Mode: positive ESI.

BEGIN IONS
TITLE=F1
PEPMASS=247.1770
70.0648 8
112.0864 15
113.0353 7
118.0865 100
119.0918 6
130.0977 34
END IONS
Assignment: Low-mass fragments fit 118.0865 C5H12NO2+, 112.0864 C5H10N3+, 70.0648 C4H8N+. Formula candidates: C10H23N4O3+, score 0.51. The first would be C10H22N4O3 as [M+H]+. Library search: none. Elutes at 0.3 min.

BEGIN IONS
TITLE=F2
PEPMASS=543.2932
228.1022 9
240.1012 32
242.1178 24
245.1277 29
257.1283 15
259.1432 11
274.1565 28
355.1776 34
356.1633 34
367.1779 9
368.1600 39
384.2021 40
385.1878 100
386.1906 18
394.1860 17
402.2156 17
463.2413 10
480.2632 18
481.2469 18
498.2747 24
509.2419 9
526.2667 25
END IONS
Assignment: Mass differences fit NH3 to 526.2667. Formula candidates: C30H40N4NaO4+, score 0.10. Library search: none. Elutes at 2.9 min.

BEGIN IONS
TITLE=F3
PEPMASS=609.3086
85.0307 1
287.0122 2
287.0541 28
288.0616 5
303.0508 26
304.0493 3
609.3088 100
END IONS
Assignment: Best ion formula, uncertain: C26H50NaO14+. This ion alone may not settle the call. Elutes at 3.8 min.

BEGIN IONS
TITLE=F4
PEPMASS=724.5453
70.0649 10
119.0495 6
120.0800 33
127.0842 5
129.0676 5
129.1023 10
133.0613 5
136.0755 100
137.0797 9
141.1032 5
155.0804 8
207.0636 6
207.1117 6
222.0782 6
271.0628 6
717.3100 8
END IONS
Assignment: Low-mass fragments fit 136.0755 C8H10NO+, 129.1023 C6H13N2O+, 70.0649 C4H8N+. Possible markers: 136.0755 (tyrosine immonium). No confident formula. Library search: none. Elutes at 4.0 min.

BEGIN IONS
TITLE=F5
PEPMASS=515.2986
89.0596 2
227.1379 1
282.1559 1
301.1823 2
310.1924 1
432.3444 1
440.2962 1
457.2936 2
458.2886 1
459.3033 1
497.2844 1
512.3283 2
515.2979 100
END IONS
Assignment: Composition C28H44NaO7+; not identified further. This ion alone may not settle the call. Elutes at 4.1 min.

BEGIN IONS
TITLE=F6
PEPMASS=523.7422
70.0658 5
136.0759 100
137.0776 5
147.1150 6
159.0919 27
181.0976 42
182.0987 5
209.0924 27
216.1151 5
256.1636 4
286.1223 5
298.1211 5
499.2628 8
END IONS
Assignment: Low-mass fragments fit 159.0919 C10H11N2+, 136.0759 C8H10NO+. Possible markers: 159.0919 (tryptophan immonium), 136.0759 (tyrosine immonium). No confident formula. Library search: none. Elutes at 4.2 min.

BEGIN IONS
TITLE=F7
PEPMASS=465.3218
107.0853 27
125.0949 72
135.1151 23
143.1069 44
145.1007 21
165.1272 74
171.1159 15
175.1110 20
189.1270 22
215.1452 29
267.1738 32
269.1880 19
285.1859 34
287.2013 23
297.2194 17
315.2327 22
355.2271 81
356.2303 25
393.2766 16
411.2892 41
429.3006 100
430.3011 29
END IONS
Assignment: Mass differences fit 2 H2O to 429.3006, 3 H2O to 411.2892. Composition C27H45O6+; not identified further. Elutes at 4.3 min.

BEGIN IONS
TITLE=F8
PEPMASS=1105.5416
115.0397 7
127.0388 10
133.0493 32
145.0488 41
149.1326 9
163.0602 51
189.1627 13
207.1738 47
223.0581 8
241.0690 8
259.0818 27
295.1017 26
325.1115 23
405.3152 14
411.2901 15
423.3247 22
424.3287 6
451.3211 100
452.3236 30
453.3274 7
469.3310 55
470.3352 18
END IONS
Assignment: Likely Saponarioside L, CC1(C)CCC2(C(=O)OC3OC(COC4OC(CO)C(O)C(O)C4O)C(O)C(OC4OC(CO)C(O)C(O)C4O)C3O)CCC3(C)C(=CCC4C5(C)CCC(OC6OCC(O)C(O)C6O)C(C)(C(=O)O)C5CCC43C)C2C1 or a close isomer (C53H84O24, [M+H]+). Elutes at 4.6 min.

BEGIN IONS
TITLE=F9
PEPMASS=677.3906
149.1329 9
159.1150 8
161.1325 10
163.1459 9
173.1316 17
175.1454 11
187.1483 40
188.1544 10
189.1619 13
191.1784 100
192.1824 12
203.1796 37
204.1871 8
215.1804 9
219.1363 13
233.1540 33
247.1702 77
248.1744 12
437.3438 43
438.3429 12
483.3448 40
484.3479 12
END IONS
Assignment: Composition C37H57O11+; not identified further. Elutes at 4.7 min.

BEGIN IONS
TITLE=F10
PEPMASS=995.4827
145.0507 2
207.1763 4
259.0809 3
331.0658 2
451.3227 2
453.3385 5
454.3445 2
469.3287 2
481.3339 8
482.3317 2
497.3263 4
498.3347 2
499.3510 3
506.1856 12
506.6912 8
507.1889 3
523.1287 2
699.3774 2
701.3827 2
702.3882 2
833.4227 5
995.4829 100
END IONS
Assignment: Composition C48H76NaO20+; not identified further. This ion alone may not settle the call. Elutes at 4.8 min.

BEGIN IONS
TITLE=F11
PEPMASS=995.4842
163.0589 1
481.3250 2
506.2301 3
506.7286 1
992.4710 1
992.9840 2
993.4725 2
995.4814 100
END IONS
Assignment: Composition C48H76NaO20+; not identified further. This ion alone may not settle the call. Elutes at 5.3 min.

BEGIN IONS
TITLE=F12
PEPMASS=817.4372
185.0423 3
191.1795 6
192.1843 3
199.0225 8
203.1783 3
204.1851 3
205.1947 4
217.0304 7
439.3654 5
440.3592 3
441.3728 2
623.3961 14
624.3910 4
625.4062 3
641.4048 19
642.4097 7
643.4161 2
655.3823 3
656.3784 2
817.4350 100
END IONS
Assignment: Mass differences fit C6H10O5 to 655.3823, C6H8O6 to 641.4048. Likely Wedelin, CC1(C)CCC2(C(=O)OC3OC(CO)C(O)C(O)C3O)CCC3(C)C(=CCC4C5(C)CCC(OC6OC(C(=O)O)C(O)C(O)C6O)C(C)(C)C5CCC43C)C2C1 or a close isomer (C42H66O14, [M+Na]+). Elutes at 5.5 min.
Possible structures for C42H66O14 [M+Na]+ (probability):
Wedelin, CC1(C)CCC2(C(=O)OC3OC(CO)C(O)C(O)C3O)CCC3(C)C(=CCC4C5(C)CCC(OC6OC(C(=O)O)C(O)C(O)C6O)C(C)(C)C5CCC43C)C2C1 (21%)
CC1CCC2(C(=O)OC3OC(CO)C(O)C(O)C3O)CCC3(C)C(=CCC4C5(C)CCC(OC6OC(C(=O)O)C(O)C(O)C6O)C(C)(C)C5CCC43C)C2C1C (7%)
CC1(C(=O)OC2OC(CO)C(O)C(O)C2O)CCC2(C)CCC3(C)C(=CCC4C5(C)CCC(OC6OC(C(=O)O)C(O)C(O)C6O)C(C)(C)C5CCC43C)C2C1 (3%)
none of these (69%)

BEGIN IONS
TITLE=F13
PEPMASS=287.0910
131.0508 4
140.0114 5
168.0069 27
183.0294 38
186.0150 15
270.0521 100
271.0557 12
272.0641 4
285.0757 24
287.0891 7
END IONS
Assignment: Best ion formula, uncertain: C16H15O5+. Elutes at 5.8 min.

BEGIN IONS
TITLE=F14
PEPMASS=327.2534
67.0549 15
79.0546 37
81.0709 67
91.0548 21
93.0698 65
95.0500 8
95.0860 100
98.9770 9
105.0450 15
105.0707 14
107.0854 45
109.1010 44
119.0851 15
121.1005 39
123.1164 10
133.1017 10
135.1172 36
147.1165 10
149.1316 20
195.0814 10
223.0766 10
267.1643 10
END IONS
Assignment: Likely formula C19H34O4 ([M+H]+, ion C19H35O4+). Class: Fatty Acyls. Elutes at 7.0 min.
Possible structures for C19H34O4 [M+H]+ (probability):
Avocadyne Acetate, C#CCCCCCCCCCCCC(O)CC(O)COC(C)=O (30%)
1,2-dihydroxyheptadec-16-yn-4-yl acetate, C#CCCCCCCCCCCCC(CC(O)CO)OC(C)=O (5%)
none of these (65%)

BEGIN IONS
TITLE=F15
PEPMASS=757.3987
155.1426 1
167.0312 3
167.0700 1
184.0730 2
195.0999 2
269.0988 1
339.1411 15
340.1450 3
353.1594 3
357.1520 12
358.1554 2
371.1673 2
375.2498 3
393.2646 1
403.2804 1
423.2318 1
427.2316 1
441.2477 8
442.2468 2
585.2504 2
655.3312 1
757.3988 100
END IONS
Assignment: Formula candidates: C36H62NaO15+, score 0.14. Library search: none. Elutes at 8.3 min.

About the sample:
Source given for the study: food metagenome
Acquired on: maXis
Extract: ethanol-water
Method: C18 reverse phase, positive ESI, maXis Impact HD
Material: food
Project: GFOP - Food - Plate1-26;28
Repository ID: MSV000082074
